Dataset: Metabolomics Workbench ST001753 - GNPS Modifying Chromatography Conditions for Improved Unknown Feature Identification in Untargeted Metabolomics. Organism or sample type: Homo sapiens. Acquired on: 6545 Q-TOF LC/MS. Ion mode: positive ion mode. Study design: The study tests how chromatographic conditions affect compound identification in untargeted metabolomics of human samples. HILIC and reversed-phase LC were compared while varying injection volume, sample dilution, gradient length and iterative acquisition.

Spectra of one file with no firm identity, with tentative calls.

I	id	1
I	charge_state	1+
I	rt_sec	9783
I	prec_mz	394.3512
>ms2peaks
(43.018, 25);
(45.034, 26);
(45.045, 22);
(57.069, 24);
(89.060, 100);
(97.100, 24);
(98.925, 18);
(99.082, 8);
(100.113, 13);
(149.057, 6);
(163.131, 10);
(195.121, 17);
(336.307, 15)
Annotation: Best ion formula, uncertain: C21H48NO5+. This spectrum alone may not be enough to confirm it. Estimated probability 0.74.
Fragment ions: 97.100 = C7H13+ | 57.069 = C4H9+ | 45.034 = C2H5O+ | 43.018 = C2H3O+
Ranked candidates for C21H44O5 [M+NH4]+: 2-[2-[2-(2-tridecoxyethoxy)ethoxy]ethoxy]ethanol, CCCCCCCCCCCCCOCCOCCOCCOCCO: 0.10 | none of these: 0.90

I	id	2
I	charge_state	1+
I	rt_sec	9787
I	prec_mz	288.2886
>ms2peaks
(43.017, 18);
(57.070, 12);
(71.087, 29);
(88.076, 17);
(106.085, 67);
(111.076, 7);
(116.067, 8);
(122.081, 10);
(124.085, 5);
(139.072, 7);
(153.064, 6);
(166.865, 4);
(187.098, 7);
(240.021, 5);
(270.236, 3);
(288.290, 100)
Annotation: The ion is C17H38NO2+. Estimated probability 0.94.
Fragment ions: 288.290 = precursor | 106.085 = C4H12NO2+ | 88.076 = C4H10NO+ | 57.070 = C4H9+ | 43.017 = C2H3O+
Ranked candidates for C17H34O2 [M+NH4]+: FA 17:0, CCCCCCCCCCCCCCCCC(=O)O: 0.29 | Methyl hexadecanoate, CCCCCCCCCCCCCCCC(=O)OC: 0.16 | none of these: 0.55

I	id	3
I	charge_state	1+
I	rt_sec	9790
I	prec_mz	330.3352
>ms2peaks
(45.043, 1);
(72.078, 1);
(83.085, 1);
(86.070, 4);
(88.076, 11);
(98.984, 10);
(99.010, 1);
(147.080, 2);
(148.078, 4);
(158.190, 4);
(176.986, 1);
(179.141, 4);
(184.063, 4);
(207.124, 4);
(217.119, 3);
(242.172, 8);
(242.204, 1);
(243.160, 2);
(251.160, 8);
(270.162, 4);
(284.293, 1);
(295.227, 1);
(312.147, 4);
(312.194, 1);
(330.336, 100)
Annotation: Best ion formula, uncertain: C20H44NO2+.

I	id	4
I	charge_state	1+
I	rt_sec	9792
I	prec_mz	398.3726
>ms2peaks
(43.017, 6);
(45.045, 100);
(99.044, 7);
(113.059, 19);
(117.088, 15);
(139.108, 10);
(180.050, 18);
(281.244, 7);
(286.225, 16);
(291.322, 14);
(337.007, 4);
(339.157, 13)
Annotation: Low-mass fragments fit 43.017 C2H3O+. Ranked ion formulas (unconfirmed): C23H48N3O2+ (40% of fragment height). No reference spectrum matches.

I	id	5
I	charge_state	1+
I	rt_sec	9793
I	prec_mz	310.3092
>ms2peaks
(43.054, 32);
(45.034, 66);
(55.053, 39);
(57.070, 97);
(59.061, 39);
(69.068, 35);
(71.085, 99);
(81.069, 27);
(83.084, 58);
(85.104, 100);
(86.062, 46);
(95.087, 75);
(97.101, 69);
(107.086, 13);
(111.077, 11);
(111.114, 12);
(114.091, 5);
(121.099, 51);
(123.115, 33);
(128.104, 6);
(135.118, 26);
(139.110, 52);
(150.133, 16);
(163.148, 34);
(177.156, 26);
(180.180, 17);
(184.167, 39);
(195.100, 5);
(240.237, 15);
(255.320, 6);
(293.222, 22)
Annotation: The ion is C20H40NO+.

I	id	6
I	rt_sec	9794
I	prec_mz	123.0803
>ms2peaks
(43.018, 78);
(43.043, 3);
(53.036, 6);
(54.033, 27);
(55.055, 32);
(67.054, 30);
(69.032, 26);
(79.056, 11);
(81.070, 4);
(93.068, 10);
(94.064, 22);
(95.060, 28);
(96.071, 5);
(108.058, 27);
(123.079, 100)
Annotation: Best ion formula, uncertain: C8H11O+. This spectrum alone may not be enough to confirm it.

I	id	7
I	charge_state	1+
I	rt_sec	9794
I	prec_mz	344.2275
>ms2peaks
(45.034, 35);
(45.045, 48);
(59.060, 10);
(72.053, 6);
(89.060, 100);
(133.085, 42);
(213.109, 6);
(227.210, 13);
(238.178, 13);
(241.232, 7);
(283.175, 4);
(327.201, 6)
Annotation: Low-mass fragments fit 89.060 C4H9O2+, 59.060 C2H7N2+, 45.034 C2H5O+. Often a marker: 89.060 (polyethylene glycol unit); isomers are possible. Formula: undetermined. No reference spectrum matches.

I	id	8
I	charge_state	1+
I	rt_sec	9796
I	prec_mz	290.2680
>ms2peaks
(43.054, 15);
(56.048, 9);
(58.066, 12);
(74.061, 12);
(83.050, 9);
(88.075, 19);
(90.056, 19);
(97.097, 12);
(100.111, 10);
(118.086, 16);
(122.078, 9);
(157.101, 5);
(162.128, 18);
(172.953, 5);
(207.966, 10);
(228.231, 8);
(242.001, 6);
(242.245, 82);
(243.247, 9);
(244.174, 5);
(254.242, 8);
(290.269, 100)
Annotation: Best ion formula, uncertain: C16H36NO3+.

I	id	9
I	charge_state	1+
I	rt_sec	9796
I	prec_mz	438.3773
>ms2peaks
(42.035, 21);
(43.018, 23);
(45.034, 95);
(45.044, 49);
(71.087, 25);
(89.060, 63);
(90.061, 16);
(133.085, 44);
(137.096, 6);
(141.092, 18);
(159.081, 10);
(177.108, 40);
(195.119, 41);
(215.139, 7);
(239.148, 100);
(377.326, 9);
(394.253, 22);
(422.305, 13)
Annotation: Low-mass fragments fit 89.060 C4H9O2+, 45.034 C2H5O+, 43.018 C2H3O+. Often a marker: 89.060 (polyethylene glycol unit); isomers are possible. Formula: undetermined. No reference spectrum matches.

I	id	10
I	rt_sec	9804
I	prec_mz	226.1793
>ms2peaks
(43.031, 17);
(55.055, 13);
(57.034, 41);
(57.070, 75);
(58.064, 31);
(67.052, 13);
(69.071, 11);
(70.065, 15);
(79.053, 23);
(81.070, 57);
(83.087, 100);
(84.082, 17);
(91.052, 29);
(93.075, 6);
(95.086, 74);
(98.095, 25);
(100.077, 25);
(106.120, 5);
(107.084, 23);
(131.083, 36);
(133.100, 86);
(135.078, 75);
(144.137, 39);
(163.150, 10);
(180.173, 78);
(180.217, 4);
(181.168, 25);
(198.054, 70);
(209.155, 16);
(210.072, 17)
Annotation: The ion is C13H24NO2+.

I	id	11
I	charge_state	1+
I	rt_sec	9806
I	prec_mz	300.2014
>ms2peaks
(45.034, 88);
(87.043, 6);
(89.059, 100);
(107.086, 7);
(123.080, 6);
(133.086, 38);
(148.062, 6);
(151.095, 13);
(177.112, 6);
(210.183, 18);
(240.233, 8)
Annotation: [M+NH4]+ of C12H26O7, probably Hexaethylene glycol, OCCOCCOCCOCCOCCOCCO. Estimated probability 0.89.
Fragment ions: 133.086 = C6H13O3+ from *CCOCCOCCO | 123.080 = C8H11O+ | 107.086 = C8H11+ | 89.059 = C4H9O2+ from *CCOCCO | 45.034 = C2H5O+
Ranked candidates for C12H26O7 [M+NH4]+: Hexaethylene glycol, OCCOCCOCCOCCOCCOCCO: 0.89 | none of these: 0.11

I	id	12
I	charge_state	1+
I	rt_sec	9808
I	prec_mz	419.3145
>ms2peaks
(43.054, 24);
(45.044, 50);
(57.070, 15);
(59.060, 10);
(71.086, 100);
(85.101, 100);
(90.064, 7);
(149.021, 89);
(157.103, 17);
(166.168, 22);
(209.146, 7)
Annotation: Best ion formula, uncertain: C26H43O4+. This spectrum alone may not be enough to confirm it. Estimated probability 0.64.
Fragment ions: 85.101 = C6H13+ | 71.086 = C5H11+ | 57.070 = C4H9+ | 43.054 = C3H7+
Ranked candidates for C26H42O4 [M+H]+: Diisononyl phthalate, CC(C)CCCCCCOC(=O)c1ccccc1C(=O)OCCCCCCC(C)C: 0.16 | Maxacalcitol, C=C1C(=CC=C2CCCC3(C)C2CCC3C(C)OCCC(C)(C)O)CC(O)CC1O: 0.12 | Bis(3,5,5-trimethylhexyl) phthalate, CC(CCOC(=O)c1ccccc1C(=O)OCCC(C)CC(C)(C)C)CC(C)(C)C: 0.05 | Dinonyl phthalate, CCCCCCCCCOC(=O)c1ccccc1C(=O)OCCCCCCCCC: 0.04 | none of these: 0.63

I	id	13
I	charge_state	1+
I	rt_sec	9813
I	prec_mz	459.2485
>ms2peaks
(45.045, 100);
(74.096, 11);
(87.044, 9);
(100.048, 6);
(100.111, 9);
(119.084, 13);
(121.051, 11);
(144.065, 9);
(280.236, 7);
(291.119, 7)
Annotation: Low-mass fragments fit 144.065 C6H10NO3+, 100.111 C6H14N+, 87.044 C4H7O2+, 74.096 C4H12N+. Formula: undetermined. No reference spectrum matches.

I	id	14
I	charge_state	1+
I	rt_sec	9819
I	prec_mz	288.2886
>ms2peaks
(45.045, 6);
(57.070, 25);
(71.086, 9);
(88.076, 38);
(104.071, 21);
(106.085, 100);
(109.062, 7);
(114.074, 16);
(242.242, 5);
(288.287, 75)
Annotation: Ranked ion formulas (unconfirmed): C17H38NO2+ (65% of fragment height). If C17H38NO2+: main product ions: 106.085 C4H12NO2+, 104.071 C4H10NO2+, 88.076 C4H10NO+, 71.086 C5H11+, 57.070 C4H9+. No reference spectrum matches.

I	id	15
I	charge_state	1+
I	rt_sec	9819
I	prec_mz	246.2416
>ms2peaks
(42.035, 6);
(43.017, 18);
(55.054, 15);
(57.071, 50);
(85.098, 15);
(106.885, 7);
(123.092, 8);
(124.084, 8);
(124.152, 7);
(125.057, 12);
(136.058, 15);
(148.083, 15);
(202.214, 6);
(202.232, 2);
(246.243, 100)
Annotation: Low-mass fragments fit 43.017 C2H3O+. Formula: undetermined. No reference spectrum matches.
